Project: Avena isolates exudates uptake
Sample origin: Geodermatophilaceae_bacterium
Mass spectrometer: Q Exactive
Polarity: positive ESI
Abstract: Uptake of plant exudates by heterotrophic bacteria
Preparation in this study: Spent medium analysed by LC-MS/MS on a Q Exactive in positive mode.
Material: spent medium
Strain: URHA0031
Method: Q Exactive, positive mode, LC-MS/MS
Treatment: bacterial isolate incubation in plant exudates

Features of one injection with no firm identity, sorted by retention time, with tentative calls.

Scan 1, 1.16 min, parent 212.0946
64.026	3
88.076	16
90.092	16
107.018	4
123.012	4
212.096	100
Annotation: Small ions: 90.092 C4H12NO+, 88.076 C4H10NO+. Formula: undetermined. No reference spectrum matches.

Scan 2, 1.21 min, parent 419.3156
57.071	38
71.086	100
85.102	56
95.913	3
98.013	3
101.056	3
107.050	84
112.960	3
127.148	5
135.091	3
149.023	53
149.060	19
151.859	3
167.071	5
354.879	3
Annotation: Small ions: 107.050 C7H7O+, 85.102 C6H13+, 71.086 C5H11+. Formula: undetermined. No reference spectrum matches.

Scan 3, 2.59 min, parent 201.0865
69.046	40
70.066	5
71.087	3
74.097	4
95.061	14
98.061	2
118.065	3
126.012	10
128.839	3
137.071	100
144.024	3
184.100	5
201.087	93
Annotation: Small ions: 95.061 C5H7N2+, 69.046 C3H5N2+. Formula: undetermined. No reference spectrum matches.

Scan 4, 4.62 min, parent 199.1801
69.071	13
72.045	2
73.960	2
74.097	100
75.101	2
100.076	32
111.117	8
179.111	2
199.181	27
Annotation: Small ions: 111.117 C8H15+, 100.076 C5H10NO+, 74.097 C4H12N+, 69.071 C5H9+. Formula: undetermined. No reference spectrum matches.

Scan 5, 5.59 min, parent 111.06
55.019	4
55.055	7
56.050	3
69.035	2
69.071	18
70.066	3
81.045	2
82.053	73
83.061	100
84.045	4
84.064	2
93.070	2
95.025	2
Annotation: Formula: undetermined. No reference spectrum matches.

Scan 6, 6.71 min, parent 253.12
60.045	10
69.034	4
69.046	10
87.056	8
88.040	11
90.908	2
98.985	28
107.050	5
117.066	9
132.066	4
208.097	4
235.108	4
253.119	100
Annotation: Small ions: 132.066 C5H10NO3+, 117.066 C4H9N2O2+, 107.050 C7H7O+, 88.040 C3H6NO2+, 87.056 C3H7N2O+, 69.046 C3H5N2+, 69.034 C4H5O+, 60.045 C2H6NO+. Formula: undetermined. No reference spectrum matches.

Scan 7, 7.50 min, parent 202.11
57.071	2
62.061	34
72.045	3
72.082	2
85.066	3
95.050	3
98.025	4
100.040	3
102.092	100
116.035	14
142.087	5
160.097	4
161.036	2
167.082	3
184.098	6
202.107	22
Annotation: Small ions: 116.035 C4H6NO3+, 102.092 C5H12NO+, 62.061 C2H8NO+. Formula: undetermined. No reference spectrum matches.

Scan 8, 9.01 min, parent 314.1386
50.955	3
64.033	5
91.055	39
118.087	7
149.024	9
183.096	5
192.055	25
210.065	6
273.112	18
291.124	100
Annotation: Small ions: 118.087 C5H12NO2+, 91.055 C7H7+. Commonly read as 91.055 (benzyl or tropylium), though other structures fit. Formula: undetermined. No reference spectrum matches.

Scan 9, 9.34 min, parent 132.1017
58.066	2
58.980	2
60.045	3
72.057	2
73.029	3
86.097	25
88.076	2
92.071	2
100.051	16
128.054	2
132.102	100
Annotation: Small ions: 92.071 C3H10NO2+, 88.076 C4H10NO+, 86.097 C5H12N+, 73.029 C3H5O2+, 60.045 C2H6NO+. Commonly read as 86.097 (leucine or isoleucine immonium), though other structures fit. Formula: undetermined. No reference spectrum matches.

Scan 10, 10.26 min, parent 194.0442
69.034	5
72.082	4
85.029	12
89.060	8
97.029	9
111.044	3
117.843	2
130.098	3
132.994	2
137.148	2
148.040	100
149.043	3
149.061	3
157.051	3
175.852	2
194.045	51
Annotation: Small ions: 97.029 C5H5O2+, 85.029 C4H5O2+, 69.034 C4H5O+. Formula: undetermined. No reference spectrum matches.

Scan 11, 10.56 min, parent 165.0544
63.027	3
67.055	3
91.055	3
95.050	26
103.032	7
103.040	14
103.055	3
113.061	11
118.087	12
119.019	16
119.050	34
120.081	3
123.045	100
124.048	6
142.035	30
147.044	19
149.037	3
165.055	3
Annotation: Small ions: 123.045 C7H7O2+, 118.087 C5H12NO2+, 113.061 C6H9O2+, 103.040 C4H7O3+, 95.050 C6H7O+. Formula: undetermined. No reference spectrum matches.

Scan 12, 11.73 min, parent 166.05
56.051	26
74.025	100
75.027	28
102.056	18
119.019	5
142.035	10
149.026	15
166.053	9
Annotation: Small ions: 102.056 C4H8NO2+, 74.025 C2H4NO2+, 56.051 C3H6N+. Formula: undetermined. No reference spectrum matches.

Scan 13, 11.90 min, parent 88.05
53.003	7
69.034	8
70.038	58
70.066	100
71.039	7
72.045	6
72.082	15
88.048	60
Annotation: Formula: undetermined. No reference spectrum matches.

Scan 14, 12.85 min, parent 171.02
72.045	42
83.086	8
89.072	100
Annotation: Formula: undetermined. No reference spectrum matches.

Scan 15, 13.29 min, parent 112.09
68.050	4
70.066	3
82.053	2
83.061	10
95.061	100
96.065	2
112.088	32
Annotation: Formula: undetermined. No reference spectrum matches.

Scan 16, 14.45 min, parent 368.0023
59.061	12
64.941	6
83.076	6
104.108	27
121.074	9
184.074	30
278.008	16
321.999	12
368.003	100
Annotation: Small ions: 104.108 C5H14NO+, 59.061 C2H7N2+. Commonly read as 104.108 (choline), though other structures fit. Formula: undetermined. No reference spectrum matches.

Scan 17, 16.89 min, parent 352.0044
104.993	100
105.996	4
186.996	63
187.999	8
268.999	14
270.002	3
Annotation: Formula: undetermined. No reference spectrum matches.

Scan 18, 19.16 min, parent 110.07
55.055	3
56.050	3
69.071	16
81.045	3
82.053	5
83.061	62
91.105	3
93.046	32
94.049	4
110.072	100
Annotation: Formula: undetermined. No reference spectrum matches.

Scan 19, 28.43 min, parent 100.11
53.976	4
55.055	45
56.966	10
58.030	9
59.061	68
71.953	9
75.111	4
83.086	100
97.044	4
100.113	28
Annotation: Formula: undetermined. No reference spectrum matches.

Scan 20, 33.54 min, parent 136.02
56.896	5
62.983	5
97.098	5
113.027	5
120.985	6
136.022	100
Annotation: Reads as inorganic or metal-containing ion.
